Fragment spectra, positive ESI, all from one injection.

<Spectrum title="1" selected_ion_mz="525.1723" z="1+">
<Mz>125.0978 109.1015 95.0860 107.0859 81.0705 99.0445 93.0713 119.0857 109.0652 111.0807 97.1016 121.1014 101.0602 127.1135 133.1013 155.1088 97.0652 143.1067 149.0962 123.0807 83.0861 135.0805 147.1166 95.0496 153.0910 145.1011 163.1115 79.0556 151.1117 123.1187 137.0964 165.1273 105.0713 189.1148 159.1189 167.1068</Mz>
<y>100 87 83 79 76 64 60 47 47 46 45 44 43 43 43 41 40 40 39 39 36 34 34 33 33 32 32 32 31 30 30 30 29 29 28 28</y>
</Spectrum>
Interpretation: Low-mass fragments fit 165.1273 C11H17O+, 151.1117 C10H15O+, 149.0962 C10H13O+, 147.1166 C11H15+, 145.1011 C11H13+, 143.1067 C8H15O2+, 137.0964 C9H13O+, 133.1013 C10H13+, 119.0857 C9H11+, 111.0807 C7H11O+, 109.1015 C8H13+, 109.0652 C7H9O+, 107.0859 C8H11+, 101.0602 C5H9O2+, 99.0445 C5H7O2+, 97.1016 C7H13+, 97.0652 C6H9O+, 95.0860 C7H11+, 95.0496 C6H7O+, 83.0861 C6H11+, 81.0705 C6H9+. No formula scored well. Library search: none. Retention 307 s.

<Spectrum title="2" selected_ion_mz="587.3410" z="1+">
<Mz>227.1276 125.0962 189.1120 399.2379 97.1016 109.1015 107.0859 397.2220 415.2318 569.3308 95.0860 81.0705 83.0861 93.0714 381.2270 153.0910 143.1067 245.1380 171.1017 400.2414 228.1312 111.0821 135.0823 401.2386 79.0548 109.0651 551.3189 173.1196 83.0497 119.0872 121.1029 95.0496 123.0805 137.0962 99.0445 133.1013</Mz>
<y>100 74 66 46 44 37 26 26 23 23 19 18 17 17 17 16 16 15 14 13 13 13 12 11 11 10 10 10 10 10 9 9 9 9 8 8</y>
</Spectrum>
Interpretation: Ion formula probably C30H51O11+. Retention 307 s.
Peak formulas, by exact mass: 79.0548 C6H7+; 81.0705 C6H9+; 83.0497 C5H7O+; 83.0861 C6H11+; 95.0496 C6H7O+; 95.0860 C7H11+; 97.1016 C7H13+; 99.0445 C5H7O2+; 107.0859 C8H11+; 109.0651 C7H9O+; 109.1015 C8H13+; 133.1013 C10H13+; 137.0962 C9H13O+; 143.1067 C8H15O2+; 153.0910 C9H13O2+; 171.1017 C9H15O3+; 189.1120 C9H17O4+; 227.1276 C12H19O4+; 245.1380 C12H21O5+; 381.2270 C21H33O6+; 397.2220 C21H33O7+ loss of C9H18O4; 399.2379 C21H35O7+ loss of C9H16O4; 401.2386 C17H37O10+ loss of C13H14O; 415.2318 C21H35O8+ loss of C9H16O3; 569.3308 C30H49O10+ loss of H2O

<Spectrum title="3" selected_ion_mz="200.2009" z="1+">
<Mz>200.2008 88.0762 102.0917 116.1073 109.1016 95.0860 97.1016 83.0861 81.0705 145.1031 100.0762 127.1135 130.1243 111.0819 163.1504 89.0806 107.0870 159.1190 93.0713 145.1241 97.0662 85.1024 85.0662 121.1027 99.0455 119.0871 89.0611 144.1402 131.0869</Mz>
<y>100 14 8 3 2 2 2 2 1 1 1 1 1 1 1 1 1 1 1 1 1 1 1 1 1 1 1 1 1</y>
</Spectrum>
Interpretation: [M+H]+ of C12H25NO; probably Dodecanamide, CCCCCCCCCCCC(N)=O or a near isomer. Retention 308 s.
Peak formulas, by exact mass: 81.0705 C6H9+ loss of C6H17NO; 83.0861 C6H11+ loss of C6H15NO; 88.0762 C4H10NO+ loss of C8H16; 95.0860 C7H11+ loss of C5H15NO; 97.1016 C7H13+ loss of C5H13NO; 100.0762 C5H10NO+ loss of C7H16; 102.0917 C5H12NO+ loss of C7H14; 109.1016 C8H13+ loss of C4H13NO; 116.1073 C6H14NO+ loss of C6H12; 200.2008 C12H26NO+ precursor
Structure candidates for C12H25NO [M+H]+, most likely first: 74% Dodecanamide, CCCCCCCCCCCC(N)=O; 26% other

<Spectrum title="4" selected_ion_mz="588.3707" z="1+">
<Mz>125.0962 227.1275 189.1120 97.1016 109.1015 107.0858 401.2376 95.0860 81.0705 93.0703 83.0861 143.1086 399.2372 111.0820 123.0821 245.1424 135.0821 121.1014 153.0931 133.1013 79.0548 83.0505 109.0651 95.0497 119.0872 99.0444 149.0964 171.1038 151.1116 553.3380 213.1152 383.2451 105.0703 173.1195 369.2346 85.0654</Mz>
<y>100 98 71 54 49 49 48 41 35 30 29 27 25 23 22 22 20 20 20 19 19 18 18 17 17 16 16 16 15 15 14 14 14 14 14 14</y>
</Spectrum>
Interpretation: Low-mass fragments fit 151.1116 C10H15O+, 149.0964 C10H13O+, 133.1013 C10H13+, 109.1015 C8H13+, 109.0651 C7H9O+, 107.0858 C8H11+, 105.0703 C8H9+, 99.0444 C5H7O2+, 97.1016 C7H13+, 95.0860 C7H11+, 95.0497 C6H7O+, 93.0703 C7H9+, 85.0654 C5H9O+, 83.0861 C6H11+, 81.0705 C6H9+, 79.0548 C6H7+. No formula scored well. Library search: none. Retention 309 s.

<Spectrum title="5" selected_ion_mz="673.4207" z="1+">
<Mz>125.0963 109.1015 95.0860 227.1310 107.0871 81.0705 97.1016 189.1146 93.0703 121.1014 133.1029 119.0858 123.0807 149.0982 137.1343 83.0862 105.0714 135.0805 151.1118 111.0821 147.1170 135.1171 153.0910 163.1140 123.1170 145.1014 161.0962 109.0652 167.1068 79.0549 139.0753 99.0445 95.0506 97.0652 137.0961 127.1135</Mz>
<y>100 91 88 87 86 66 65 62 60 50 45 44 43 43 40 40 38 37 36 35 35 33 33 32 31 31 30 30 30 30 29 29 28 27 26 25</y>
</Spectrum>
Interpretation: Low-mass fragments fit 151.1118 C10H15O+, 147.1170 C11H15+, 145.1014 C11H13+, 137.0961 C9H13O+, 135.1171 C10H15+, 123.1170 C9H15+, 119.0858 C9H11+, 109.1015 C8H13+, 109.0652 C7H9O+, 99.0445 C5H7O2+, 97.1016 C7H13+, 97.0652 C6H9O+, 95.0860 C7H11+, 93.0703 C7H9+, 83.0862 C6H11+, 81.0705 C6H9+, 79.0549 C6H7+. No formula scored well. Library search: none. Retention 309 s.

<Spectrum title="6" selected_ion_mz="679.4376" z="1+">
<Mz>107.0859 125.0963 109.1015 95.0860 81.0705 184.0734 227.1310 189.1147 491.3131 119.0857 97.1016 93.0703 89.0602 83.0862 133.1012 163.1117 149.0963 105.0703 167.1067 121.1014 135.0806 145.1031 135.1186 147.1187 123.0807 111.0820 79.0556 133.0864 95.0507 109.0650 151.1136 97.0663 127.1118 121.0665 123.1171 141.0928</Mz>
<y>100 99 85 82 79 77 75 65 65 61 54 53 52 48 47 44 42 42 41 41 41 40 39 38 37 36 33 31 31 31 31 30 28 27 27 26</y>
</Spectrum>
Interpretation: Low-mass fragments fit 163.1117 C11H15O+, 149.0963 C10H13O+, 133.1012 C10H13+, 133.0864 C6H13O3+, 127.1118 C8H15O+, 123.1171 C9H15+, 119.0857 C9H11+, 109.1015 C8H13+, 109.0650 C7H9O+, 107.0859 C8H11+, 105.0703 C8H9+, 97.1016 C7H13+, 95.0860 C7H11+, 93.0703 C7H9+, 89.0602 C4H9O2+, 83.0862 C6H11+, 81.0705 C6H9+. Commonly read as 133.0864 (polyethylene glycol unit), 89.0602 (polyethylene glycol unit), though other structures fit. Formula candidates: C33H63N2O12+ (score 0.12, explains 95%). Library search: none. Retention 310 s.

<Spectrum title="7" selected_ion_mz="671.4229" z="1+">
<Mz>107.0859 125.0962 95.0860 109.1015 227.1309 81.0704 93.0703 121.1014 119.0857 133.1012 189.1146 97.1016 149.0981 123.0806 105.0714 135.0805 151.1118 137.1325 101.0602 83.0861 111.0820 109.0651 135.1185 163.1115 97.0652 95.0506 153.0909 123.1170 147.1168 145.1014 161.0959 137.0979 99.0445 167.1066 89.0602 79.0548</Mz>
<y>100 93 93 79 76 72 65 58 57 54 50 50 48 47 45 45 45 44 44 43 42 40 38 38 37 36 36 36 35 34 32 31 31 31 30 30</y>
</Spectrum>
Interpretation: Low-mass fragments fit 163.1115 C11H15O+, 151.1118 C10H15O+, 147.1168 C11H15+, 145.1014 C11H13+, 137.1325 C10H17+, 133.1012 C10H13+, 123.1170 C9H15+, 119.0857 C9H11+, 109.1015 C8H13+, 109.0651 C7H9O+, 107.0859 C8H11+, 101.0602 C5H9O2+, 99.0445 C5H7O2+, 97.1016 C7H13+, 97.0652 C6H9O+, 95.0860 C7H11+, 93.0703 C7H9+, 89.0602 C4H9O2+, 83.0861 C6H11+, 81.0704 C6H9+, 79.0548 C6H7+. Commonly read as 89.0602 (polyethylene glycol unit), though other structures fit. Formula candidates: C33H59N4O10+ (score 0.14, explains 91%). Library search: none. Retention 310 s.

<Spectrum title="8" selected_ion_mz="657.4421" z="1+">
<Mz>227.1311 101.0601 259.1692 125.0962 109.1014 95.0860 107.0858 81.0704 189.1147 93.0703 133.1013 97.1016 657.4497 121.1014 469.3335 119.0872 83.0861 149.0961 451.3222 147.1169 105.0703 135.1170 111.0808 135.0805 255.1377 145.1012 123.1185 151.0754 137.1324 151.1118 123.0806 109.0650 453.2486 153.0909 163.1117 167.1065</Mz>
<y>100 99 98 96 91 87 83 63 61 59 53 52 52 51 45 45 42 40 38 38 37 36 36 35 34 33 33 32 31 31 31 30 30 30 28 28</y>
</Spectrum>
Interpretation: Low-mass fragments fit 163.1117 C11H15O+, 151.1118 C10H15O+, 149.0961 C10H13O+, 147.1169 C11H15+, 145.1012 C11H13+, 137.1324 C10H17+, 135.1170 C10H15+, 133.1013 C10H13+, 111.0808 C7H11O+, 109.1014 C8H13+, 109.0650 C7H9O+, 107.0858 C8H11+, 105.0703 C8H9+, 101.0601 C5H9O2+, 97.1016 C7H13+, 95.0860 C7H11+, 93.0703 C7H9+, 83.0861 C6H11+, 81.0704 C6H9+. No formula scored well. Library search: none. Retention 310 s.

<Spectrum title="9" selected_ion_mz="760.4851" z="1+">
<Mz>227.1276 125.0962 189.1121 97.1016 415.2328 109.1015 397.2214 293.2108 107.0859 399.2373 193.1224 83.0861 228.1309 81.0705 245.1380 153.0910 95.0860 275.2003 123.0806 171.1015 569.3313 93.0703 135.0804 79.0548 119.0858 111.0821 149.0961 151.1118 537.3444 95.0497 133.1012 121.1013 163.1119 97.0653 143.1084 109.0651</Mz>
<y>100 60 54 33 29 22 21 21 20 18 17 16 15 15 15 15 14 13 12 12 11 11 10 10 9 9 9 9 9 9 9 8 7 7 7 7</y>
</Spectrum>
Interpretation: Ion C39H70NO13+, likely [M+NH4]+ of C39H66O13; structure open. Retention 310 s.
Peak formulas, by exact mass: 79.0548 C6H7+; 81.0705 C6H9+; 83.0861 C6H11+; 93.0703 C7H9+; 95.0497 C6H7O+; 95.0860 C7H11+; 97.0653 C6H9O+; 97.1016 C7H13+; 107.0859 C8H11+; 109.0651 C7H9O+; 109.1015 C8H13+; 119.0858 C9H11+; 133.1012 C10H13+; 149.0961 C10H13O+; 151.1118 C10H15O+; 153.0910 C9H13O2+; 163.1119 C11H15O+; 171.1015 C9H15O3+; 189.1121 C9H17O4+; 193.1224 C12H17O2+; 227.1276 C12H19O4+; 245.1380 C12H21O5+; 275.2003 C18H27O2+; 293.2108 C18H29O3+; 397.2214 C21H33O7+; 399.2373 C21H35O7+; 415.2328 C21H35O8+; 537.3444 C30H49O8+; 569.3313 C30H49O10+ loss of C9H21NO3

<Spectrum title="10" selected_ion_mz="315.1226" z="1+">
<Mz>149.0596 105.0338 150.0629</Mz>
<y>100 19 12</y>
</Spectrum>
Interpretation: [M+H]+ of C18H18O5; probably Diethylene glycol dibenzoate, O=C(OCCOCCOC(=O)c1ccccc1)c1ccccc1 or a near isomer. Retention 312 s.
Peak formulas, by exact mass: 105.0338 C7H5O+; 149.0596 C9H9O2+ loss of C9H10O3
Structure candidates for C18H18O5 [M+H]+, most likely first: 42% Diethylene glycol dibenzoate, O=C(OCCOCCOC(=O)c1ccccc1)c1ccccc1; 58% other

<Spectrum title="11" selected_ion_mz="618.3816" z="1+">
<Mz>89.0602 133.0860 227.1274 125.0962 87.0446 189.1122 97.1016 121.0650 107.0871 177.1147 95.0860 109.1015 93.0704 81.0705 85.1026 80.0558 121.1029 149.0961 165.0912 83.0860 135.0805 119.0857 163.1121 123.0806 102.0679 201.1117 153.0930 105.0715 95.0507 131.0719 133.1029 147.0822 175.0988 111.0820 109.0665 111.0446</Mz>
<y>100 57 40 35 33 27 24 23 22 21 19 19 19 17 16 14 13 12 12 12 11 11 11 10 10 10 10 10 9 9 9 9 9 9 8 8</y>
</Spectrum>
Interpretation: Ion formula probably C31H56NO11+. This scan alone may not settle the call. Retention 312 s.
Peak formulas, by exact mass: 81.0705 C6H9+; 83.0860 C6H11+; 87.0446 C4H7O2+; 89.0602 C4H9O2+; 93.0704 C7H9+; 95.0860 C7H11+; 97.1016 C7H13+; 109.1015 C8H13+; 111.0446 C6H7O2+; 119.0857 C9H11+; 121.0650 C8H9O+; 133.0860 C6H13O3+; 149.0961 C10H13O+; 163.1121 C11H15O+; 165.0912 C10H13O2+; 177.1147 C11H15NO+•; 189.1122 C9H17O4+; 201.1117 C10H17O4+; 227.1274 C12H19O4+

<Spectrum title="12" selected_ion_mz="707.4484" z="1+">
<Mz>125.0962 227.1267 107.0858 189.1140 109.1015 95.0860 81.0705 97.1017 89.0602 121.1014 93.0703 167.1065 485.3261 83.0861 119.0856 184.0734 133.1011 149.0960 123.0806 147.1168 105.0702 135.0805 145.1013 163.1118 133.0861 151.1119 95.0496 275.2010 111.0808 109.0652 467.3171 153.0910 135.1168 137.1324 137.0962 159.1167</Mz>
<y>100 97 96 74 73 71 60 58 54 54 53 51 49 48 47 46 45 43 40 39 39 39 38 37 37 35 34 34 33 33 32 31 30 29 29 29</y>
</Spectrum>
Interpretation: Low-mass fragments fit 163.1118 C11H15O+, 159.1167 C12H15+, 151.1119 C10H15O+, 149.0960 C10H13O+, 147.1168 C11H15+, 145.1013 C11H13+, 137.1324 C10H17+, 137.0962 C9H13O+, 135.1168 C10H15+, 133.1011 C10H13+, 133.0861 C6H13O3+, 119.0856 C9H11+, 111.0808 C7H11O+, 109.1015 C8H13+, 109.0652 C7H9O+, 107.0858 C8H11+, 105.0702 C8H9+, 97.1017 C7H13+, 95.0860 C7H11+, 95.0496 C6H7O+, 93.0703 C7H9+, 89.0602 C4H9O2+, 83.0861 C6H11+, 81.0705 C6H9+. Commonly read as 133.0861 (polyethylene glycol unit), 89.0602 (polyethylene glycol unit), though other structures fit. No formula scored well. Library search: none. Retention 312 s.

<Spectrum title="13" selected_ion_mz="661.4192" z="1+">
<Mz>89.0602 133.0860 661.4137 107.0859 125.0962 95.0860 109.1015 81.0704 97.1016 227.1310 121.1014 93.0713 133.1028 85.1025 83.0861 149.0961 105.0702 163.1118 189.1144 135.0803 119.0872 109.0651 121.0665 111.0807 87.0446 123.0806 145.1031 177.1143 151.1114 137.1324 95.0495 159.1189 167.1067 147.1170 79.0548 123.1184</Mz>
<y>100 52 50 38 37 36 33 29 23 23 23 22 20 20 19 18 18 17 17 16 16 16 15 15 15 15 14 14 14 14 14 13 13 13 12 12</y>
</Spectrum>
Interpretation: Low-mass fragments fit 163.1118 C11H15O+, 149.0961 C10H13O+, 147.1170 C11H15+, 137.1324 C10H17+, 133.0860 C6H13O3+, 111.0807 C7H11O+, 109.1015 C8H13+, 109.0651 C7H9O+, 107.0859 C8H11+, 105.0702 C8H9+, 97.1016 C7H13+, 95.0860 C7H11+, 95.0495 C6H7O+, 89.0602 C4H9O2+, 87.0446 C4H7O2+, 83.0861 C6H11+, 81.0704 C6H9+, 79.0548 C6H7+. Commonly read as 133.0860 (polyethylene glycol unit), 89.0602 (polyethylene glycol unit), though other structures fit. No formula scored well. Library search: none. Retention 312 s.

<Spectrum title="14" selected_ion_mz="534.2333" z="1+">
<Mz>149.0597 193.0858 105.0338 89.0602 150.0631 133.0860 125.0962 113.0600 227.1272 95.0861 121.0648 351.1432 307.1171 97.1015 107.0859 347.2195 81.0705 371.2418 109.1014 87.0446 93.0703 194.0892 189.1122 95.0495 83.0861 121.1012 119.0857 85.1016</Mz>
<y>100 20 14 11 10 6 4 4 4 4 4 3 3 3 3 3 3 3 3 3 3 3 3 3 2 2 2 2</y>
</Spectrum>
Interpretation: Ion formula probably C27H36NO10+. Retention 313 s.
Peak formulas, by exact mass: 89.0602 C4H9O2+; 105.0338 C7H5O+; 113.0600 C6H9O2+; 133.0860 C6H13O3+; 149.0597 C9H9O2+; 193.0858 C11H13O3+
Structure candidates for C27H32O10 [M+NH4]+, most likely first: 14% O=C(CCCC(=O)OCCOCCOC(=O)c1ccccc1)OCCOCCOC(=O)c1ccccc1 (in silico); 86% other

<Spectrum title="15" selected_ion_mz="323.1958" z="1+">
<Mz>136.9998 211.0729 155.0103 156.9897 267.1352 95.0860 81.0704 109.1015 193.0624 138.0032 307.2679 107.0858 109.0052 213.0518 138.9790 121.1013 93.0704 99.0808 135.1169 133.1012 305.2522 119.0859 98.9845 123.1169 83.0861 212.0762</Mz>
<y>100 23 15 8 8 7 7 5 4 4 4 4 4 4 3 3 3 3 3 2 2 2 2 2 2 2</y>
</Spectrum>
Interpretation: Low-mass fragments fit 109.1015 C8H13+, 95.0860 C7H11+, 81.0704 C6H9+. No formula scored well. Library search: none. Retention 313 s.

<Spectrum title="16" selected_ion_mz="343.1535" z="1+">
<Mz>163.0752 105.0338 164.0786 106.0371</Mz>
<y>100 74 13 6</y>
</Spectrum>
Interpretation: [M+H]+ of C20H22O5; best candidate, uncertain: Di(propylene glycol) dibenzoate, CC(COCC(C)OC(=O)c1ccccc1)OC(=O)c1ccccc1. Class: Benzene and substituted derivatives. Retention 317 s.
Peak formulas, by exact mass: 105.0338 C7H5O+; 163.0752 C10H11O2+ loss of C10H12O3
Structure candidates for C20H22O5 [M+H]+, most likely first: 61% Di(propylene glycol) dibenzoate, CC(COCC(C)OC(=O)c1ccccc1)OC(=O)c1ccccc1; 11% 2-(2-benzoyloxypropoxy)propyl benzoate, CC(COC(=O)c1ccccc1)OCC(C)OC(=O)c1ccccc1; 10% 3-(3-benzoyloxypropoxy)propyl benzoate, O=C(OCCCOCCCOC(=O)c1ccccc1)c1ccccc1; 9% 2-(1-benzoyloxypropan-2-yloxy)propyl benzoate, CC(COC(=O)c1ccccc1)OC(C)COC(=O)c1ccccc1; 9% other

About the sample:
Study organism: Bike
Acquired on: Q Exactive
Preparation in this study: Surfaces swabbed with prewashed 50% ethanol swabs; data-dependent MS/MS on a Q Exactive.
Study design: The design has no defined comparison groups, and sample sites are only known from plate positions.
This injection: extract: 50% ethanol swab; material: swab of bike, helmet or lock surface; setting: bike and helmet surfaces
Data set: Wide MS Course Human Habitat Group 1
